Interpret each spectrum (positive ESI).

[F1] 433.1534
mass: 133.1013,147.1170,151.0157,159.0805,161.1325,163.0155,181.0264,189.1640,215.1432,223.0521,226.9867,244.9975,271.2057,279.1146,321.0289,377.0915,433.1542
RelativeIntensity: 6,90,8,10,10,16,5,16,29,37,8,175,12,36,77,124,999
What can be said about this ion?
Mass differences fit C4H8 to 377.0915. Low-mass fragments fit 161.1325 C12H17+, 147.1170 C11H15+. Tentative formulas, best first: C19H31O7P2+ (96% of fragment height); C24H27NaO4P+ (100% of fragment height). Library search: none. Retention time: 7.6 min.

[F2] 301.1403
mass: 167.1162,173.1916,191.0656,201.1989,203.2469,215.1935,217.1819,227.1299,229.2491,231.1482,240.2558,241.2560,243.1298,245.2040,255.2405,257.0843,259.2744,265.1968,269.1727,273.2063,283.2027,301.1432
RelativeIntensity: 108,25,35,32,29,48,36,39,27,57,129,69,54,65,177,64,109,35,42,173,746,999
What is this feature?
The ion is C16H22NaO4+. This ion alone may not settle the call. Retention time: 7.1 min.

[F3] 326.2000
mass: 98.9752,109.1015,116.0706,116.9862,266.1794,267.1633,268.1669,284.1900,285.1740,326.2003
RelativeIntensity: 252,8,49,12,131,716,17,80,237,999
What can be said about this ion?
Mass differences fit C2H2O to 284.1900, C2H4O2 to 266.1794. Low-mass fragments fit 116.0706 C5H10NO2+. No formula scored well. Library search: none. Retention time: 7.5 min.

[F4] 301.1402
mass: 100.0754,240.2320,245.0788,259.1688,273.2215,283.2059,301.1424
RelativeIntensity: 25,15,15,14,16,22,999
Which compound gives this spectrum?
The ion is C16H22NaO4+. This ion alone may not settle the call. Retention time: 6.9 min.

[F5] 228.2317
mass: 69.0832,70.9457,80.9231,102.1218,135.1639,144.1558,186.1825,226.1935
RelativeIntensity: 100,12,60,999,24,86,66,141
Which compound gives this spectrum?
Best ion formula, uncertain: C14H30NO+. Some main peaks are unassigned, so the spectrum may be mixed. Retention time: 7.6 min.

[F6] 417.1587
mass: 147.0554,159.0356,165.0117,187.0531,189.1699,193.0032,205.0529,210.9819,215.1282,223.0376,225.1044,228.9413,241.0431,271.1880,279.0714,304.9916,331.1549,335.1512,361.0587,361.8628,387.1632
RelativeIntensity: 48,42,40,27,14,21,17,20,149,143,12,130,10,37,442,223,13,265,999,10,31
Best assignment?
Best ion formula, uncertain: C19H31O6P2+. This scan alone may not settle the call. Some main peaks are unassigned, so the spectrum may be mixed. Retention time: 6.4 min.

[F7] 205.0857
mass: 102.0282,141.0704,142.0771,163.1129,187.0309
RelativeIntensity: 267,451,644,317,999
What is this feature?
Best ion formula, uncertain: C12H13O3+. This scan alone may not settle the call. Retention time: 7.6 min.

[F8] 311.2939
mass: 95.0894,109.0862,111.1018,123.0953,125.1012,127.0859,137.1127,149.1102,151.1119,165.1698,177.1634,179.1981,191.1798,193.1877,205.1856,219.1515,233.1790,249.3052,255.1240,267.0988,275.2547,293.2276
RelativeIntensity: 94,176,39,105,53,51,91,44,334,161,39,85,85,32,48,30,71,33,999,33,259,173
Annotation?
The ion is C20H39O2+. This scan alone may not settle the call. Some main peaks are unassigned, so the spectrum may be mixed. Retention time: 7.2 min.

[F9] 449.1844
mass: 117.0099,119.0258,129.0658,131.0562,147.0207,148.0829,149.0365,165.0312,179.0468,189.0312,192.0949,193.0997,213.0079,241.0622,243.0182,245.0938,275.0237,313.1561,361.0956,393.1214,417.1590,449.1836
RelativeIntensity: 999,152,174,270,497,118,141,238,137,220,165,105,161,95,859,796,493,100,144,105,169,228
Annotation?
Mass differences fit CH4O to 417.1590. Low-mass fragments fit 129.0658 C5H9N2O2+. No formula scored well. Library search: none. Retention time: 6.6 min.

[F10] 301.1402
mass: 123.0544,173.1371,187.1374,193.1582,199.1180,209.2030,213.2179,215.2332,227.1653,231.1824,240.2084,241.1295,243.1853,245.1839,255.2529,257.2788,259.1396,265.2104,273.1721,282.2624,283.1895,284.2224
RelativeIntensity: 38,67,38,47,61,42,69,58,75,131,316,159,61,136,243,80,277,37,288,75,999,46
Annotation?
The ion is C16H22NaO4+. This ion alone may not settle the call. Retention time: 6.9 min.

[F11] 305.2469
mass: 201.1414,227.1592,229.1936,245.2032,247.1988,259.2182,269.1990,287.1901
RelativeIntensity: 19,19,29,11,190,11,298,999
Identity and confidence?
The ion is C20H33O2+. This scan alone may not settle the call. Some main peaks are unassigned, so the spectrum may be mixed. Retention time: 7.1 min.

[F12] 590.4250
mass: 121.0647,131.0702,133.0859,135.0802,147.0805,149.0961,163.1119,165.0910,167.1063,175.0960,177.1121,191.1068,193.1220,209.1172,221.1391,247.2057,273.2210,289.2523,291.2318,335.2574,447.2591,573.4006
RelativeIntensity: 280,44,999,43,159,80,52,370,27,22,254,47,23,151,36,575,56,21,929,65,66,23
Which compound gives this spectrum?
Tentatively CCCCCCCCCc1ccc(OCCOCCOCCOCCOCCOCCOCCOCCO)cc1 or a related isomer (C31H56O9, [M+NH4]+). Retention time: 6.7 min.
Fragment ions: m/z 121.0647 C8H9O+; m/z 131.0702 C6H11O3+; m/z 135.0802 C9H11O+; m/z 147.0805 C10H11O+; m/z 149.0961 C10H13O+; m/z 163.1119 C11H15O+; m/z 165.0910 C10H13O2+; m/z 191.1068 C12H15O2+; m/z 209.1172 C12H17O3+; m/z 247.2057 C17H27O+; m/z 273.2210 C19H29O+; m/z 291.2318 C19H31O2+; m/z 447.2591 C22H39O9+
Candidates for C31H56O9 [M+NH4]+, with the chance of each: CCCCCCCCCc1ccc(OCCOCCOCCOCCOCCOCCOCCOCCO)cc1, p=32%; CCCCCCC(C)(C)c1ccc(OCCOCCOCCOCCOCCOCCOCCOCCO)cc1, p=6%; CCC(C)CCC(CC)c1ccc(OCCOCCOCCOCCOCCOCCOCCOCCO)cc1, p=4%; CCCCC(CCCC)c1ccc(OCCOCCOCCOCCOCCOCCOCCOCCO)cc1, p=4%; CCCCCC(C)(CC)c1ccc(OCCOCCOCCOCCOCCOCCOCCOCCO)cc1, p=3%; none of these, p=51%

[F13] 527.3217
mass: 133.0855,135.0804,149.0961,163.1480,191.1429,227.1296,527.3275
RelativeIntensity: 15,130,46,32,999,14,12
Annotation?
Low-mass fragments fit 135.0804 C9H11O+. Tentative formulas, best first: C28H47O9+ (88% of fragment height). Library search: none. Retention time: 7.1 min.

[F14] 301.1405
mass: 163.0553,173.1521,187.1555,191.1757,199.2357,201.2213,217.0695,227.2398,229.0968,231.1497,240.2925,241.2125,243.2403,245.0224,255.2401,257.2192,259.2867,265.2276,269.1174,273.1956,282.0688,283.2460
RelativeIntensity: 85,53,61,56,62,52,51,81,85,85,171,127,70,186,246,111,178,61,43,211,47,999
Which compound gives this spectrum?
The ion is C16H22NaO4+. This ion alone may not settle the call. Retention time: 7.3 min.

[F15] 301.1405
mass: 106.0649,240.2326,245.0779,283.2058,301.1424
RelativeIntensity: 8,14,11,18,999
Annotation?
Best ion formula, uncertain: C16H22NaO4+. Retention time: 7.3 min.

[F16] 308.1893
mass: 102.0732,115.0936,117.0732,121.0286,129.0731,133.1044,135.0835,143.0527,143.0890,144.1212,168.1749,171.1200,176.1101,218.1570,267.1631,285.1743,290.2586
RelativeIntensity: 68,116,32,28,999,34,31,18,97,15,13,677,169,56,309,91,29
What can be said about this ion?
Tentative formulas, best first: C14H30NO4S+ (78% of fragment height). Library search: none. Retention time: 7.4 min.

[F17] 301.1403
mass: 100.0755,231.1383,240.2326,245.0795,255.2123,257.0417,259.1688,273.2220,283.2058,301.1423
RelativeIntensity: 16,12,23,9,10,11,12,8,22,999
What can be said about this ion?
The ion is C16H22NaO4+. This ion alone may not settle the call. Retention time: 7.1 min.

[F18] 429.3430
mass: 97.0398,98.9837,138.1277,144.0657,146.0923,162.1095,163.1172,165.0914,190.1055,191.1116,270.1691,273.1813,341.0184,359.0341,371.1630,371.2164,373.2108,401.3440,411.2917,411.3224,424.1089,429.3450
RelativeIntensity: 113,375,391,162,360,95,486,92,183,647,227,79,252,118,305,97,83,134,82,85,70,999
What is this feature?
Low-mass fragments fit 146.0923 C5H12N3O2+, 144.0657 C6H10NO3+, 138.1277 C9H16N+, 97.0398 C4H5N2O+. No formula scored well. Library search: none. Retention time: 6.9 min.

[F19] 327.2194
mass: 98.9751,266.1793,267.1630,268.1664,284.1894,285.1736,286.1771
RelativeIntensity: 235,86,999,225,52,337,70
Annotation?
Mass differences fit C3H6 to 285.1736. Tentative formulas, best first: C18H32ClN2O+ (71% of fragment height). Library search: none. Retention time: 7.5 min.

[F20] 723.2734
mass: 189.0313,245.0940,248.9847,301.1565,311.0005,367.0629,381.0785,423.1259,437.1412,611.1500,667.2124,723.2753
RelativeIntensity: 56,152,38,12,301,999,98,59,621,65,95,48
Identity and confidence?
Tentative formulas, best first: C32H48KN2O14+ (100% of fragment height). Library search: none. Retention time: 7.4 min.

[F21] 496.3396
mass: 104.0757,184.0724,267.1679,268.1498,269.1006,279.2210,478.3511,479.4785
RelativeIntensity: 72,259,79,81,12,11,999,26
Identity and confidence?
Best ion formula, uncertain: C24H51NO7P+. Some main peaks are unassigned, so the spectrum may be mixed. Retention time: 7.5 min.

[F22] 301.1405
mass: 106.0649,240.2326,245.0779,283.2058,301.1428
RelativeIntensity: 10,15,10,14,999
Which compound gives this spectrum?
Best ion formula, uncertain: C16H22NaO4+. Retention time: 7.5 min.

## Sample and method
Organism or sample type: Homo sapiens
Acquired on: LTQ Velos ETD
Clinical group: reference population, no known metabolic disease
Material: cerebrospinal fluid
Method: LC-MS/MS lipidomics, positive mode
Project: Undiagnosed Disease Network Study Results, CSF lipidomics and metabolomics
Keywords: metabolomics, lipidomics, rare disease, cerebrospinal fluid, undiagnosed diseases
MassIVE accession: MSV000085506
